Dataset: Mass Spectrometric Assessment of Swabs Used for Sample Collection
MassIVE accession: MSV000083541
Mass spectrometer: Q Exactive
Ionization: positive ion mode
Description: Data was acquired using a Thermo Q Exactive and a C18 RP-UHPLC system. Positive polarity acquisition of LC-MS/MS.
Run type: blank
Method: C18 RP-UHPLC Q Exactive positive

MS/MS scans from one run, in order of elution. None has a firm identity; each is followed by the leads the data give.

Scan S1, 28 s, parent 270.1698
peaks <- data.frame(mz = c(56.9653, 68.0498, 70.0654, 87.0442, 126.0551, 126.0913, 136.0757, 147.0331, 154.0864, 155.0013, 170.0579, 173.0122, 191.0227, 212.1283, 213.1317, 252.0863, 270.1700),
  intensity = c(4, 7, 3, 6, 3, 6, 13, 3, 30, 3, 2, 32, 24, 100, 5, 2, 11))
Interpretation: Small ions: 154.0864 C8H12NO2+, 136.0757 C8H10NO+, 126.0913 C7H12NO+, 87.0442 C4H7O2+, 68.0498 C4H6N+. Formula: undetermined. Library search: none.

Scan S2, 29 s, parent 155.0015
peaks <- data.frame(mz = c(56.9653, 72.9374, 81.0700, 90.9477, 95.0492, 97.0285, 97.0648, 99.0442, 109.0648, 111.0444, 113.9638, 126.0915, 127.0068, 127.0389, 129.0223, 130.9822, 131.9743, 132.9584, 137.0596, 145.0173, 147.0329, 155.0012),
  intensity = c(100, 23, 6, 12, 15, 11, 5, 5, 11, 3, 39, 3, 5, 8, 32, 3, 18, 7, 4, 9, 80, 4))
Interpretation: Probably not a sample metabolite as such: calcium adduct ion, CaC5H7O3+.

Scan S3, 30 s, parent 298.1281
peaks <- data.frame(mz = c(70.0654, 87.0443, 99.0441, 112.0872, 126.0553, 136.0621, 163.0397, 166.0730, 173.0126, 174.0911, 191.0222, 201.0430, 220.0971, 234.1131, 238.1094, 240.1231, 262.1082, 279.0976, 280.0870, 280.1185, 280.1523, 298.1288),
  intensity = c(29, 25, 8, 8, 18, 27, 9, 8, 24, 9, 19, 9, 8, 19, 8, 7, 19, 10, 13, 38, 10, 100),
  label = c("C4H8N+", "C4H7O2+", "C5H7O2+", NA, "C6H8NO2+", NA, "C9H7O3+", NA, NA, "C11H12NO+", NA, "C11H7NO3+•", "C12H14NO3+ (loss of C2H6O3)", "C13H16NO3+ (loss of CH2O2 + H2O)", NA, "C12H18NO4+ (loss of C2H2O2)", "C14H16NO4+ (loss of 2 H2O)", NA, NA, "C14H18NO5+ (loss of H2O)", NA, "C14H20NO6+ (precursor)"))
Interpretation: Best ion formula, uncertain: C14H20NO6+.
Possible structures for C14H19NO6 [M+H]+ (probability): COc1cc(C2=NC(CO)(CO)CO2)cc(OC)c1OC, p=7%; COc1ccc(C=NC2C(O)OC(CO)C(O)C2O)cc1, p=4%; something else, p=89%
